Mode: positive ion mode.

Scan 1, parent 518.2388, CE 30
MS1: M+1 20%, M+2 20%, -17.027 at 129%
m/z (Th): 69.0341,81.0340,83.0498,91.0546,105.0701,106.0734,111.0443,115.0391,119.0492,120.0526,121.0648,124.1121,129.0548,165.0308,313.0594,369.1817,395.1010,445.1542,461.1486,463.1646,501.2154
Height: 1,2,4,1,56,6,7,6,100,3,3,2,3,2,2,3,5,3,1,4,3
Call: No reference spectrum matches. No formula scored well. Low-mass fragments fit 115.0391 C5H7O3+, 111.0443 C6H7O2+, 105.0701 C8H9+. tR 4.4 min.

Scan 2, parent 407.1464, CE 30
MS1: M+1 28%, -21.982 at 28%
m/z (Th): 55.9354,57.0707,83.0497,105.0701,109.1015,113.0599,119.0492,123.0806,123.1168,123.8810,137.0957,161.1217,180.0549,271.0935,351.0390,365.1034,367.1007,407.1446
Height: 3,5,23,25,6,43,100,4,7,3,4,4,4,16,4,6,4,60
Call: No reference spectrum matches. No formula scored well. Low-mass fragments fit 113.0599 C6H9O2+, 109.1015 C8H13+, 105.0701 C8H9+, 83.0497 C5H7O+. tR 4.4 min.

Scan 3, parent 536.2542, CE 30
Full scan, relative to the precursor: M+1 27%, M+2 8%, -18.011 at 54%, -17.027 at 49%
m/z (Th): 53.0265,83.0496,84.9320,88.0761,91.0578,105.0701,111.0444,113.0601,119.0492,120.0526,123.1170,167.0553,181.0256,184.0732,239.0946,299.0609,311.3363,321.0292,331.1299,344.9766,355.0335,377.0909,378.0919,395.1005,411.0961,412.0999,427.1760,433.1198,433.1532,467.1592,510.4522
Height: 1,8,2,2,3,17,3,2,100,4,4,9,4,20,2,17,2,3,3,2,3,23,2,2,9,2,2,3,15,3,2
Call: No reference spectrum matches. No formula scored well. Low-mass fragments fit 105.0701 C8H9+, 83.0496 C5H7O+. tR 4.4 min.

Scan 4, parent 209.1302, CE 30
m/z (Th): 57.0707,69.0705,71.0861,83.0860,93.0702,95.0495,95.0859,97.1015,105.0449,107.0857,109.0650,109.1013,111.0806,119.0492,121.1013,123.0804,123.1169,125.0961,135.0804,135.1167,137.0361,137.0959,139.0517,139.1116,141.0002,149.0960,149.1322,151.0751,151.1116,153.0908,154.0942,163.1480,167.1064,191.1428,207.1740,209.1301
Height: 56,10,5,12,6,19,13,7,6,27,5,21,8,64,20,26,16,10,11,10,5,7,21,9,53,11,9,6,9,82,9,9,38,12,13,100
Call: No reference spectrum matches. No formula scored well. Low-mass fragments fit 135.1167 C10H15+, 135.0804 C9H11O+, 125.0961 C8H13O+, 123.0804 C8H11O+, 121.1013 C9H13+, 111.0806 C7H11O+, 109.1013 C8H13+, 109.0650 C7H9O+, 107.0857 C8H11+, 105.0449 C6H5N2+, 97.1015 C7H13+, 95.0859 C7H11+, 95.0495 C6H7O+, 93.0702 C7H9+, 83.0860 C6H11+, 71.0861 C5H11+, 69.0705 C5H9+. The spectrum may be mixed. tR 4.5 min.

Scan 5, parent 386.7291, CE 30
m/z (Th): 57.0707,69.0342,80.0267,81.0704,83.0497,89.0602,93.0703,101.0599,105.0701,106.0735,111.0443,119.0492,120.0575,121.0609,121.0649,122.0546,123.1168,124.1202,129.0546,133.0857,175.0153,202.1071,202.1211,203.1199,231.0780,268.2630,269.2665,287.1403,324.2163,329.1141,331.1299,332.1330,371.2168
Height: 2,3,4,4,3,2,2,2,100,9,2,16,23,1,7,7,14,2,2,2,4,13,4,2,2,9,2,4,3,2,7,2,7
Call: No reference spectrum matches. No formula scored well. Low-mass fragments fit 121.0649 C8H9O+, 105.0701 C8H9+. The spectrum may be mixed. tR 4.5 min.

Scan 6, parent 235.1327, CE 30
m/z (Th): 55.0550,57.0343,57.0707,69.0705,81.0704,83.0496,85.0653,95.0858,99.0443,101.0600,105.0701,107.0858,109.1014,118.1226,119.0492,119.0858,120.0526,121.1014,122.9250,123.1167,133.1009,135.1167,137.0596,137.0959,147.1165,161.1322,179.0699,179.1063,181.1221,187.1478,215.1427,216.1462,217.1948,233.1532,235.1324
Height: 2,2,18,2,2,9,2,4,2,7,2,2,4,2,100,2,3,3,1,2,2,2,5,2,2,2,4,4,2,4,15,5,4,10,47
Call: C14H19O3+; most likely C14H18O3 as [M+H]+. No structure assigned. The spectrum may be mixed. tR 4.4 min.
Fragment ions: 235.1324: precursor; 179.1063: C11H15O2+ loss of C3H4O; 179.0699: C10H11O3+ loss of C4H8; 137.0596: C8H9O2+ loss of C6H10O; 119.0492: C8H7O+; 101.0600: C5H9O2+; 83.0496: C5H7O+; 57.0707: C4H9+

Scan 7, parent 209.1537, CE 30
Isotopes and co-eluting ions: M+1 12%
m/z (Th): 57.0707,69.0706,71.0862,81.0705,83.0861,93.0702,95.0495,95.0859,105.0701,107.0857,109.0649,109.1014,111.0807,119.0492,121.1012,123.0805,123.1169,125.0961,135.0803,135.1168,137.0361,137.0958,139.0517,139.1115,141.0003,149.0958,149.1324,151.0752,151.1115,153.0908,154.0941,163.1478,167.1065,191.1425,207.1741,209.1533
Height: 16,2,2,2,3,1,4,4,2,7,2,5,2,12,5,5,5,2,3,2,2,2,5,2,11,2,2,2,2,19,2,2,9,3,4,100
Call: C13H21O2+; most likely C13H20O2 as [M+H]+. No structure assigned. tR 4.5 min.
Fragment ions: 209.1533: precursor; 191.1425: C13H19O+ loss of H2O; 167.1065: C10H15O2+ loss of C3H6; 163.1478: C12H19+ loss of CH2O2; 153.0908: C9H13O2+ loss of C4H8; 151.1115: C10H15O+ loss of C3H6O; 151.0752: C9H11O2+ loss of C4H10; 149.1324: C11H17+ loss of C2H4O2; 149.0958: C10H13O+ loss of C3H8O; 139.1115: C9H15O+ loss of C4H6O; 137.0958: C9H13O+ loss of C4H8O; 135.1168: C10H15+ loss of C3H6O2; 135.0803: C9H11O+ loss of C4H10O; 125.0961: C8H13O+ loss of C5H8O; 123.0805: C8H11O+ loss of C5H10O; 121.1012: C9H13+ loss of C4H8O2; 111.0807: C7H11O+ loss of C6H10O; 109.1014: C8H13+; 109.0649: C7H9O+; 107.0857: C8H11+; 105.0701: C8H9+; 95.0859: C7H11+; 95.0495: C6H7O+; 93.0702: C7H9+; 83.0861: C6H11+; 81.0705: C6H9+; 71.0862: C5H11+; 69.0706: C5H9+; 57.0707: C4H9+

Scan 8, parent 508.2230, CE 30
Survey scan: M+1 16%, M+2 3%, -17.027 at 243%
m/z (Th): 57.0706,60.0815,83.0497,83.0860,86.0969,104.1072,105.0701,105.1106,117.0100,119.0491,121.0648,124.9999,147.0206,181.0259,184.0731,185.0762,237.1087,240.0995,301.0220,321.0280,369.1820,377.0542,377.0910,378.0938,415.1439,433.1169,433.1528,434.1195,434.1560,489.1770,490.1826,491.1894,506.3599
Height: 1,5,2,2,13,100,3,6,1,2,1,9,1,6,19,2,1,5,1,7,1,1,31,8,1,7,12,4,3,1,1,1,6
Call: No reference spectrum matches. No formula scored well. Low-mass fragments fit 104.1072 C5H14NO+, 86.0969 C5H12N+. tR 4.4 min.

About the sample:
Organism: Cricetulus griseus
MS platform: Thermo Q Exactive Orbitrap
Sample: extract: acidified chloroform/methanol (1:2); material: Golgi membrane from CHO cells; chromatography: Reversed phase; ACQUITY BEH C8 column (2.1 × 100 mm, 1.7 µm); Golgi membrane sample
Project: Analysis of short chain phosphatidylcholine (PC) on the Golgi membrane
